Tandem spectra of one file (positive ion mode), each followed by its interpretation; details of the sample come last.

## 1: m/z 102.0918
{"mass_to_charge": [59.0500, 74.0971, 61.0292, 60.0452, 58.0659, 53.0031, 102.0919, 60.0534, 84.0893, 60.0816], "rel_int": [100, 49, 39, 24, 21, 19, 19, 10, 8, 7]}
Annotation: Ion formula probably C5H12NO+. (p = 0.90). RT = 8.2 min.
Peaks:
- 58.0659 C3H8N+ (loss of C2H4O)
- 59.0500 C3H7O+ (loss of C2H5N)
- 60.0452 C2H6NO+ (loss of C3H6)
- 60.0816 C3H10N+ (loss of C2H2O)
- 74.0971 C4H12N+ (loss of CO)
- 102.0919 C5H12NO+ (precursor)

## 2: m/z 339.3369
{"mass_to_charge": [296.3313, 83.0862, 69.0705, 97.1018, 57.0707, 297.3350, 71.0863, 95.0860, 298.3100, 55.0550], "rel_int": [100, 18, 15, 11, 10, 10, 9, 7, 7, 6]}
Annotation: Tentatively [(Z)-icos-11-enyl]urea, CCCCCCCCC=CCCCCCCCCCCNC(N)=O or a related isomer (C21H42N2O, [M+H]+). (p = 0.50). RT = 8.2 min.
Structure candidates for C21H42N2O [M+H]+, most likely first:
- 0.50 [(Z)-icos-11-enyl]urea, CCCCCCCCC=CCCCCCCCCCCNC(N)=O
- 0.50 not listed
Peaks:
- 55.0550 C4H7+
- 57.0707 C4H9+
- 69.0705 C5H9+
- 71.0863 C5H11+
- 83.0862 C6H11+
- 95.0860 C7H11+
- 97.1018 C7H13+
- 296.3313 C20H42N+ (loss of HNCO)

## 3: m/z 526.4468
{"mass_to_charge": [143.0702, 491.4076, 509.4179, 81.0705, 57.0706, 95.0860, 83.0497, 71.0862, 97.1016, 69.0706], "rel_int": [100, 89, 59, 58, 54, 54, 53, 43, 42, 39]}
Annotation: Ion C31H60NO5+, likely [M+NH4]+ of C31H56O5; structure open. (p = 0.73). RT = 8.2 min.
Peaks:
- 57.0706 C4H9+
- 69.0706 C5H9+
- 71.0862 C5H11+
- 81.0705 C6H9+
- 83.0497 C5H7O+
- 95.0860 C7H11+
- 97.1016 C7H13+
- 143.0702 C7H11O3+

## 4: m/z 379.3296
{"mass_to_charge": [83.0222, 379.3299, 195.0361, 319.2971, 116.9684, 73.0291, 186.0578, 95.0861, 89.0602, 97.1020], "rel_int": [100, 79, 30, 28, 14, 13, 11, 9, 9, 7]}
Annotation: Low-mass fragments fit 97.1020 C7H13+, 95.0861 C7H11+, 89.0602 C4H9O2+, 73.0291 C3H5O2+. No formula scored well. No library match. RT = 8.2 min

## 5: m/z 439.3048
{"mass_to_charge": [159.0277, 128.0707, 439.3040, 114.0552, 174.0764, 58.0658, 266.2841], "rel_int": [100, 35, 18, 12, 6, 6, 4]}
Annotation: Low-mass fragments fit 128.0707 C6H10NO2+, 114.0552 C5H8NO2+, 58.0658 C3H8N+. No formula scored well. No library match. RT = 8.2 min

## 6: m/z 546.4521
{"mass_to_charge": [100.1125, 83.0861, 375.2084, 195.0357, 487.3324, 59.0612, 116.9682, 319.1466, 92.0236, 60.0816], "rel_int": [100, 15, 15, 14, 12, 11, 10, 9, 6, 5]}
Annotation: Low-mass fragments fit 100.1125 C6H14N+, 83.0861 C6H11+. Ranked ion formulas (unconfirmed): C34H60NO4+, score 0.53. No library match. RT = 8.2 min

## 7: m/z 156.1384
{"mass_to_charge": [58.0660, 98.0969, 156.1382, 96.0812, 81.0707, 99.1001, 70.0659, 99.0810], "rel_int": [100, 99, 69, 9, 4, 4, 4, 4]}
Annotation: Tentatively Triacetonamine, CC1(C)CC(=O)CC(C)(C)N1 (C9H17NO, [M+H]+). (p = 0.66). RT = 8.2 min.
Structure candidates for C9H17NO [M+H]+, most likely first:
- 0.66 Triacetonamine, CC1(C)CC(=O)CC(C)(C)N1
- 0.34 not listed
Peaks:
- 58.0660 C3H8N+ (loss of C6H10O)
- 81.0707 C6H9+ (loss of C3H9NO)
- 96.0812 C6H10N+ (loss of C3H8O)
- 98.0969 C6H12N+ (loss of C3H6O)
- 156.1382 C9H18NO+ (precursor)

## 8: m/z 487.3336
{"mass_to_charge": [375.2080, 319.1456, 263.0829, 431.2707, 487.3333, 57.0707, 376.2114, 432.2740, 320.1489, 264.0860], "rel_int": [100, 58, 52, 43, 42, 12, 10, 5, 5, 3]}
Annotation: Ion C30H48O3P+, likely [M+H]+ of C30H47O3P; structure open. RT = 8.2 min

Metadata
Sample origin: Homo sapiens
MS platform: Q-Exactive MS
Study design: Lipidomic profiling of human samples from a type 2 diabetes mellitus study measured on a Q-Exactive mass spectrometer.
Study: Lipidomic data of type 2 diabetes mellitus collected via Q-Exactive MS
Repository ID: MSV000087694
